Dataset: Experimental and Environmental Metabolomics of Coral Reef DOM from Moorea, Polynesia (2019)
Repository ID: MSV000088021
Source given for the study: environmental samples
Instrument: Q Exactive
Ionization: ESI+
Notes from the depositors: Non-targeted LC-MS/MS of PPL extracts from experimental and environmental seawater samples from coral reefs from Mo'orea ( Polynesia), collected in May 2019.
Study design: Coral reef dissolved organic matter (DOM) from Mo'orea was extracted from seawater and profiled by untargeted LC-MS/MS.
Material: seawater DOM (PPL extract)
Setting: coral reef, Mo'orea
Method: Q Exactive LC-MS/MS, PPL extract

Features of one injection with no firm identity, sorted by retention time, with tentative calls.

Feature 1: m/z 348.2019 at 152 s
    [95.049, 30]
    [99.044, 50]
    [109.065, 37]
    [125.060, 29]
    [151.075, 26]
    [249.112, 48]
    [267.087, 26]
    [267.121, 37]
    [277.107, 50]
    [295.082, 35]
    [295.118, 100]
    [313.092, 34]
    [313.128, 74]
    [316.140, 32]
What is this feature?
Ion formula probably C16H30NO7+. This spectrum alone may not be enough to confirm it. Estimated probability 0.63.
Peak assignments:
249.112 C14H17O4+ (loss of C2H13NO3)
151.075 C9H11O2+
109.065 C7H9O+
99.044 C5H7O2+
95.049 C6H7O+

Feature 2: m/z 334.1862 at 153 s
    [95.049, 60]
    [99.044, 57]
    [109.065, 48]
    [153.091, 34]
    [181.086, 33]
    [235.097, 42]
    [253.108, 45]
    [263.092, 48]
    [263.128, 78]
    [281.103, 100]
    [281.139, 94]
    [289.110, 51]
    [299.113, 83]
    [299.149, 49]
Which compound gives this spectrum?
C15H28NO7+; most likely C15H24O7 as [M+NH4]+. No structure assigned. Estimated probability 0.78.
Peak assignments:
299.149 C15H23O6+ (loss of H2O + NH3)
281.139 C15H21O5+ (loss of 2 H2O + NH3)
263.128 C15H19O4+ (loss of H9NO3)
253.108 C13H17O5+ (loss of C2H11NO2)
235.097 C13H15O4+ (loss of C2H13NO3)
181.086 C10H13O3+
109.065 C7H9O+
99.044 C5H7O2+
95.049 C6H7O+

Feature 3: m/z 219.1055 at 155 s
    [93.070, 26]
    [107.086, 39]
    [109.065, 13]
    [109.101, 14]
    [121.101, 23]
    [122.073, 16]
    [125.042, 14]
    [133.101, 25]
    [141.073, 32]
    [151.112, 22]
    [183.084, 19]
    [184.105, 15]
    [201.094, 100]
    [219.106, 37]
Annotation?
Ion formula probably C10H19O3S+. Estimated probability 0.64.
Peak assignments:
219.106 C10H19O3S+ (precursor)
201.094 C10H17O2S+ (loss of H2O)
183.084 C10H15OS+ (loss of 2 H2O)
151.112 C10H15O+ (loss of H4O2S)
141.073 C8H13S+ (loss of C2H6O3)
125.042 C7H9S+ (loss of C3H10O3)
122.073 C8H10O+•
109.101 C8H13+
109.065 C7H9O+
107.086 C8H11+
93.070 C7H9+

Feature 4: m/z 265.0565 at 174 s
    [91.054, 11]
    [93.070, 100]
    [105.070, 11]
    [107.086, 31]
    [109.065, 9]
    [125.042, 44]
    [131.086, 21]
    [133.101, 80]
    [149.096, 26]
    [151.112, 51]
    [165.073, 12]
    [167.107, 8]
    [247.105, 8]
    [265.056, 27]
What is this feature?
Ion formula probably C10H17O4S2+. Estimated probability 0.54.
Chance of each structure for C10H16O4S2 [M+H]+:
CC1(C)C2CCC1(CS(=O)(=O)OS)C(=O)C2, p=0.14
CC1(C)C2(S)CCC1(CS(=O)(=O)O)C(=O)C2, p=0.04
other, p=0.82
Peak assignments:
265.056 C10H17O4S2+ (precursor)
167.107 C10H15O2+ (loss of H2O2S2)
165.073 C10H13S+ (loss of H4O4S)
151.112 C10H15O+
131.086 C10H11+
125.042 C7H9S+
109.065 C7H9O+
107.086 C8H11+
105.070 C8H9+
93.070 C7H9+
91.054 C7H7+

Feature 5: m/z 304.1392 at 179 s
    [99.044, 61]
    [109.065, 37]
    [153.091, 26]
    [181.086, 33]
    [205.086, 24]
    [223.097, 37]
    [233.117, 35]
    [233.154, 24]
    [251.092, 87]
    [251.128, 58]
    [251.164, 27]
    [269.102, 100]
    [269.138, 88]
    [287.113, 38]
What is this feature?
C13H22NO7+; most likely C13H18O7 as [M+NH4]+. No structure assigned. Estimated probability 0.88.
Peak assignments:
287.113 C13H19O7+ (loss of NH3)
269.102 C13H17O6+ (loss of H2O + NH3)
251.092 C13H15O5+ (loss of 2 H2O + NH3)
223.097 C12H15O4+ (loss of CH7NO3)
205.086 C12H13O3+ (loss of CH9NO4)
181.086 C10H13O3+
109.065 C7H9O+
99.044 C5H7O2+

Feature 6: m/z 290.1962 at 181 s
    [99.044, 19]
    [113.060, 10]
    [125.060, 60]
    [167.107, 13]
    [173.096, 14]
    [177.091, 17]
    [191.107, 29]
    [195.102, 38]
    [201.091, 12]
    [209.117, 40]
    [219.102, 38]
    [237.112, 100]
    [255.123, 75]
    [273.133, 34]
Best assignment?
Fragments with one fitting formula: 113.060 C6H9O2+, 99.044 C5H7O2+.

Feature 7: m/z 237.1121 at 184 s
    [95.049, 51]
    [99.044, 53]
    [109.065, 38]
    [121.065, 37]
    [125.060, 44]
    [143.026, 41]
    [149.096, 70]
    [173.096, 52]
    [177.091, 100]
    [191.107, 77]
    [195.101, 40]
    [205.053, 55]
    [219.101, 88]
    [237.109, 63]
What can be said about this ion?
Precursor loses H2O to 219.101, CH2O2 to 191.107, C2H4O2 to 177.091, CH2O2 + H2O to 173.096. Fragments with one fitting formula: 121.065 C8H9O+, 109.065 C7H9O+, 99.044 C5H7O2+, 95.049 C6H7O+.

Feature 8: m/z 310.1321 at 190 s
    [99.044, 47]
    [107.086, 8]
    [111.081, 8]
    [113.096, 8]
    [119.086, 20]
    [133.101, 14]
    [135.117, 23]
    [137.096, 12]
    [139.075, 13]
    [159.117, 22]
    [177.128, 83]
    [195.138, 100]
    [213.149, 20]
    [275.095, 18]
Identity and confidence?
Precursor loses H2O + NH3 to 275.095. Fragments with one fitting formula: 159.117 C12H15+, 137.096 C9H13O+, 135.117 C10H15+, 119.086 C9H11+, 113.096 C7H13O+, 111.081 C7H11O+, 107.086 C8H11+, 99.044 C5H7O2+. Formula candidates: C15H21ClN3O2+ (score 0.26, explains 95%).

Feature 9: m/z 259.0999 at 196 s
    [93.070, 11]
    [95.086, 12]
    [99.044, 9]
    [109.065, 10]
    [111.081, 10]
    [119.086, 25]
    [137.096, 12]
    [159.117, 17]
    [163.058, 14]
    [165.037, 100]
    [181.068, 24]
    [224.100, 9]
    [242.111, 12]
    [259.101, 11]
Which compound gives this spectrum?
Formula candidates: C12H19O4S+ (score 0.88, explains 87%). Assuming C12H19O4S+: assigned ions: 181.068 C10H13OS+, 165.037 C9H9OS+, 163.058 C10H11S+, 159.117 C12H15+, 137.096 C9H13O+, 119.086 C9H11+, 111.081 C7H11O+, 109.065 C7H9O+, 99.044 C5H7O2+, 95.086 C7H11+, 93.070 C7H9+.

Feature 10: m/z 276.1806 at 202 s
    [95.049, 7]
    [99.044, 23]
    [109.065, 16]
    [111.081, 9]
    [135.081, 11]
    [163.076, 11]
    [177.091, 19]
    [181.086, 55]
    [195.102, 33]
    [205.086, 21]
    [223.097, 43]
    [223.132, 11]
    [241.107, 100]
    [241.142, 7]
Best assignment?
Ion formula probably C13H26NO5+. A better scan would help confirm this.

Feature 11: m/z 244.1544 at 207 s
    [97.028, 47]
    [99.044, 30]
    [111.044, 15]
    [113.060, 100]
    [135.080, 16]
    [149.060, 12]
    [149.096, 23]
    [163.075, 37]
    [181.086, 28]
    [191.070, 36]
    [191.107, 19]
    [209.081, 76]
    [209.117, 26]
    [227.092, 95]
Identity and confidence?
C12H22NO4+; most likely C12H18O4 as [M+NH4]+. No structure assigned. Estimated probability 0.84.
Peak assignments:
209.117 C12H17O3+ (loss of H2O + NH3)
191.107 C12H15O2+ (loss of 2 H2O + NH3)
181.086 C10H13O3+ (loss of C2H9NO)
163.075 C10H11O2+ (loss of C2H11NO2)
149.060 C9H9O2+ (loss of C3H13NO2)
113.060 C6H9O2+
111.044 C6H7O2+
99.044 C5H7O2+
97.028 C5H5O2+

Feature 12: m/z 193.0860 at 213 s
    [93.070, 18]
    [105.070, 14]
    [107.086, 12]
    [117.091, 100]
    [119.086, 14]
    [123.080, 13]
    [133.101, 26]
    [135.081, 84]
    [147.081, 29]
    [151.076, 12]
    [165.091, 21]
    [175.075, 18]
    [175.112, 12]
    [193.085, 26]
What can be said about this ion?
Composition C11H13O3+; not identified further. Estimated probability 1.00.
Peak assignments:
193.085 C11H13O3+ (precursor)
175.075 C11H11O2+ (loss of H2O)
151.076 C9H11O2+ (loss of C2H2O)
147.081 C10H11O+ (loss of CH2O2)
119.086 C9H11+ (loss of C2H2O3)
107.086 C8H11+ (loss of C3H2O3)
105.070 C8H9+ (loss of C3H4O3)
93.070 C7H9+

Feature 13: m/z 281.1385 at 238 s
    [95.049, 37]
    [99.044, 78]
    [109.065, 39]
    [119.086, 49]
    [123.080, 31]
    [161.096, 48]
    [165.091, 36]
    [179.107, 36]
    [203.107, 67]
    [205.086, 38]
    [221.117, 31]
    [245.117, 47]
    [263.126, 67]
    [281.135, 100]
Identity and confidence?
Precursor loses 2 H2O to 245.117, C2H4O2 to 221.117, C6H10O5 to 119.086. Fragments with one fitting formula: 119.086 C9H11+, 109.065 C7H9O+, 99.044 C5H7O2+, 95.049 C6H7O+.

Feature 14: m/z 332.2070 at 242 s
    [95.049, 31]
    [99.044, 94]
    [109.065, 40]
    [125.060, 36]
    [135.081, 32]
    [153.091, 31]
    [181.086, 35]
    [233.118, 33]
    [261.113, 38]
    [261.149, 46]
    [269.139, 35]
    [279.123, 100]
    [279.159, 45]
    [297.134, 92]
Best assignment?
C16H30NO6+; most likely C16H26O6 as [M+NH4]+. No structure assigned. Estimated probability 0.71.
Peak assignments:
279.159 C16H23O4+ (loss of 2 H2O + NH3)
269.139 C14H21O5+ (loss of C2H9NO)
261.149 C16H21O3+ (loss of H9NO3)
233.118 C14H17O3+ (loss of C2H13NO3)
181.086 C10H13O3+
109.065 C7H9O+
99.044 C5H7O2+
95.049 C6H7O+

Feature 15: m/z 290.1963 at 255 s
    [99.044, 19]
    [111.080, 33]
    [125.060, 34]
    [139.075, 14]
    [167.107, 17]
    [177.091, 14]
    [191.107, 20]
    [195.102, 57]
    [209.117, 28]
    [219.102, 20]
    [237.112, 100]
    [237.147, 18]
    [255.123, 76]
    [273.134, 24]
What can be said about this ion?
Fragments with one fitting formula: 111.080 C7H11O+, 99.044 C5H7O2+.
